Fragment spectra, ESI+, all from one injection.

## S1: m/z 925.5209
+++ 25-100% | 337.275
++ 5-25% | 123.109 / 133.101 [C10H13+] / 138.088 [C6H13NNaO+] / 184.074 / 213.161 / 247.160 / 338.271 / 339.281 / 599.515 / 922.001
+ 0-5% | 147.113 / 611.262 [C20H50N2NaO13P2+]
-> Tentatively the lipid LPE 16:1 (C21H42NO7P, [2M+Na]+). This ion alone may not settle the call. tR 13.3 min.

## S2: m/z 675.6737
+++ 25-100% | 321.314 [C22H41O+] / 338.340 [C22H44NO+]
++ 5-25% | 97.100 [C7H13+] / 100.079 / 111.118 / 125.134 / 142.123 [C8H16NO+] / 153.127 [C10H17O+] / 156.135 / 170.155 / 198.184 [C12H24NO+] / 247.238 [C13H31N2O2+] / 303.302 [C22H39+] / 339.338
-> Ion formula C44H87N2O2+; adduct and structure open. A better scan would help confirm this. tR 9.7 min.

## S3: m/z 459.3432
+++ 25-100% | 165.089 [C10H13O2+]
++ 5-25% | 149.094 / 171.117 / 175.064 / 176.118 / 177.087 / 179.101 / 189.093 / 191.083 / 191.107 [C12H15O2+] / 204.111 / 205.117 / 219.130 / 441.335 [C29H45O3+]
-> Tentative composition C29H47O4+. Likely class: Prenol lipids. tR 8.9 min.

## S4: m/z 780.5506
+++ 25-100% | 146.982 [C2H5NaO4P+] / 184.072
++ 5-25% | 597.494 [C34H71NaO4P+] / 598.488 [C33H70NNaO4P+] / 721.484 / 780.547 [C42H80NNaO8P+ (precursor)]
+ 0-5% | 185.081 / 575.492 / 576.512 / 722.486
-> Tentative composition C42H80NNaO8P+. Likely class: Glycerophospholipids. tR 13.2 min.

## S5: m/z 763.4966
+++ 25-100% | 763.495 [C40H73N2NaO8P+ (precursor)]
++ 5-25% | 184.069
+ 0-5% | 97.063 [C6H9O+] / 148.003 / 154.045 / 217.099 / 342.780 / 467.303 / 621.499 / 622.417 / 648.448 / 666.451 / 667.449 / 705.338
-> Tentative composition C40H73N2NaO8P+. This ion alone may not settle the call. tR 8.4 min.

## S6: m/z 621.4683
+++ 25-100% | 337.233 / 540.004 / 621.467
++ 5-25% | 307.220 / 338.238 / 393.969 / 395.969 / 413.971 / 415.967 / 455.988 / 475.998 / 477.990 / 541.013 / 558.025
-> Ion formula C35H66NaO7+; adduct and structure open. This ion alone may not settle the call. tR 8.4 min.

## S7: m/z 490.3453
+++ 25-100% | 249.066 [C13H14O3P+] / 305.129 [C17H22O3P+] / 361.191 [C21H30O3P+]
++ 5-25% | 163.077 / 165.085 / 361.129 / 362.188 [C20H29NO3P+] / 417.266 / 418.250 [C24H37NO3P+] / 473.297
+ 0-5% | 201.167
-> Tentative composition C29H49NO3P+. tR 9.5 min.
Structure candidates for C29H45O3P [M+NH4]+, most likely first: CC(C)(C)c1ccc(OP(C)(=O)Oc2ccc(C(C)(C)C)cc2C(C)(C)C)c(C(C)(C)C)c1, p=0.24; bis(2,4-ditert-butylphenyl) methyl phosphite, COP(Oc1ccc(C(C)(C)C)cc1C(C)(C)C)Oc1ccc(C(C)(C)C)cc1C(C)(C)C, p=0.07; none of these, p=0.69

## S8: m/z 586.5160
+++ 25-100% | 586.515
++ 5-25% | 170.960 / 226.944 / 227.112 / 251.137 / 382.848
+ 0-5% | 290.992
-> Tentative composition C38H68NO3+. A better scan would help confirm this. tR 12.0 min.

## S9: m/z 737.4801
+++ 25-100% | 737.480 [C40H66N4NaO7+ (precursor)]
++ 5-25% | 640.426
+ 0-5% | 263.237 [C18H31O+] / 337.251 [C24H33O+] / 349.204 [C12H30N4NaO6+] / 355.257 / 398.202 [C20H29N3NaO4+] / 594.416 [C37H56NO5+] / 596.398 [C33H55N3NaO5+] / 641.427 / 693.464 [C39H64N3NaO6+•] / 694.458 / 719.455 / 720.479 [C40H65N4NaO6+•]
-> Ion C40H66N4NaO7+, likely [M+Na]+ of C40H66N4O7; structure open. Likely class: Polypeptides. This ion alone may not settle the call. tR 8.2 min.

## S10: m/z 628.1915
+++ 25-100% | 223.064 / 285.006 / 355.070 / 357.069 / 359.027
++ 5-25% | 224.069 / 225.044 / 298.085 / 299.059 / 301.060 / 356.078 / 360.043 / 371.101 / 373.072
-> Reads as siloxane background ion. tR 9.2 min.

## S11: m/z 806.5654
+++ 25-100% | 184.072 [C5H15NO4P+]
++ 5-25% | 86.099 / 132.980 / 146.983 [C4H4O4P+] / 302.770 / 437.200 / 446.848 / 623.511 [C38H72O4P+] / 694.835 / 711.412 / 748.504
-> Likely the lipid PC 38:6 (C46H80NO8P, [M+H]+). tR 13.1 min.

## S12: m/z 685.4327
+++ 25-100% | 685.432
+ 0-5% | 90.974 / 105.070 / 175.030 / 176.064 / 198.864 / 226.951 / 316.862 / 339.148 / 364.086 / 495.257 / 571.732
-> Tentative composition C42H63NaO4P+. This ion alone may not settle the call. tR 11.7 min.

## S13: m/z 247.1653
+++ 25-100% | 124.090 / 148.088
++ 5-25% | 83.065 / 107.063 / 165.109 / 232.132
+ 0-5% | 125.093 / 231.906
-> Ion formula C12H19N6+; adduct and structure open. A better scan would help confirm this. Some main peaks are unassigned, so the spectrum may be mixed. tR 13.4 min.

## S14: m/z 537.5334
+++ 25-100% | 282.279 [C18H36NO+] / 283.277
++ 5-25% | 281.295 [C18H37N2+] / 299.311
+ 0-5% | 284.283 / 387.817 / 426.788 / 444.801
-> [M+H]+ of C34H68N2O2; a weak lead is N-[2-(hexadecanoylamino)ethyl]hexadecanamide, CCCCCCCCCCCCCCCC(=O)NCCNC(=O)CCCCCCCCCCCCCCC or something close to it. Likely class: Fatty Acyls. tR 10.2 min.
Structure candidates for C34H68N2O2 [M+H]+, most likely first: N-[2-(hexadecanoylamino)ethyl]hexadecanamide, CCCCCCCCCCCCCCCC(=O)NCCNC(=O)CCCCCCCCCCCCCCC, p=0.68; none of these, p=0.32

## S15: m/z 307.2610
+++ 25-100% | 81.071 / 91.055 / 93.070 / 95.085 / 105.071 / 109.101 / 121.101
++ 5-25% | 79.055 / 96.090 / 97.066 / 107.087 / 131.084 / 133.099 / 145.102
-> Low-mass fragments fit 121.101 C9H13+, 109.101 C8H13+, 95.085 C7H11+, 93.070 C7H9+, 79.055 C6H7+. No formula scored well. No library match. tR 8.5 min.

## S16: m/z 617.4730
+++ 25-100% | 319.223 [C18H32NaO3+] / 321.237 [C18H34NaO3+]
++ 5-25% | 320.228 / 322.243 / 617.468 [C36H66NaO6+ (precursor)]
+ 0-5% | 159.072 / 206.054 / 258.234
-> Ion C36H66NaO6+, likely [M+Na]+ of C36H66O6; structure open. tR 8.9 min.

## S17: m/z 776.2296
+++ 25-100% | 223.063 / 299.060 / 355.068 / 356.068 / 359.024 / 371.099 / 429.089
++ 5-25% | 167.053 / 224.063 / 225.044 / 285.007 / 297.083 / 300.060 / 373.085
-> Reads as siloxane background ion. tR 10.2 min.

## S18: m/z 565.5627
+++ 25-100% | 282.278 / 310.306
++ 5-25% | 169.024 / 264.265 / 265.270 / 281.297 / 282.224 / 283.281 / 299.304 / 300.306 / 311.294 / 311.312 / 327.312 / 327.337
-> Ion formula C36H73N2O2+; adduct and structure open. A better scan would help confirm this. tR 9.9 min.

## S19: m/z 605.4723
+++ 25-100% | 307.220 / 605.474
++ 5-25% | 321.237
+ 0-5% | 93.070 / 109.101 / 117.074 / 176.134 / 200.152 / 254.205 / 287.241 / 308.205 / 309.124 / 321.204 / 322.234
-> Low-mass fragments fit 109.101 C8H13+, 93.070 C7H9+. No formula scored well. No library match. tR 9.4 min.

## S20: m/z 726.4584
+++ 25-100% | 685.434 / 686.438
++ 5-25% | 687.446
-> Candidate ion formulas, none certain: C35H68NO14+ (91% of fragment height). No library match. tR 11.8 min.

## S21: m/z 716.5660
+++ 25-100% | 264.267 [C18H34N+] / 265.272 / 518.492 [C34H64NO2+]
++ 5-25% | 115.113 / 193.191 / 252.267 [C17H34N+] / 253.269 / 264.196 [C16H26NO2+] / 282.280 / 506.495 / 519.495 / 520.510 [C34H66NO2+] / 536.502 [C34H66NO3+] / 573.448
-> Likely the lipid HexCer 34:1;O3 (C40H77NO9, [M+H]+). A better scan would help confirm this. tR 10.3 min.

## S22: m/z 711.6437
+++ 25-100% | 367.317 [C21H44NaO3+]
++ 5-25% | 87.046 / 115.079 / 117.088 / 132.103 / 157.124 / 175.129 / 184.073 / 205.143 [C10H21O4+] / 233.175 / 253.215 / 285.239 / 368.321 / 470.444
-> Tentative composition C42H88NaO6+. A better scan would help confirm this. tR 9.4 min.

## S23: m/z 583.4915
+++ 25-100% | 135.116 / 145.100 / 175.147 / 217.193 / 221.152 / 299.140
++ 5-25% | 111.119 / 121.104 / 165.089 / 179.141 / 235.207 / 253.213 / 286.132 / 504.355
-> Low-mass fragments fit 145.100 C11H13+, 135.116 C10H15+. No formula scored well. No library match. tR 9.4 min.

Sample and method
Sample origin: Mus musculus
Acquired on: maXis
Preparation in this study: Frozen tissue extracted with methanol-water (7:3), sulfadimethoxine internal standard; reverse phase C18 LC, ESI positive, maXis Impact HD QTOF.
Study design: Antibiotic-treated mice were gavaged with individual bile acids (glycocholic, taurocholic, tyrosocholic, or a phenylalanocholic/leucocholic/tyrosocholic mix) or vehicle. Tissues and blood from many body sites were profiled by LC-MS to map bile acid distribution.
This injection: treatment: vehicle gavage; health: healthy; background: antibiotic treated (ampicillin, vancomycin, neomycin, metronidazole); material: ileum; method: C18 reverse phase, ESI positive, maXis Impact HD; extract: methanol-water (7:3)
Study: Antibiotic Mice All Tissue
MassIVE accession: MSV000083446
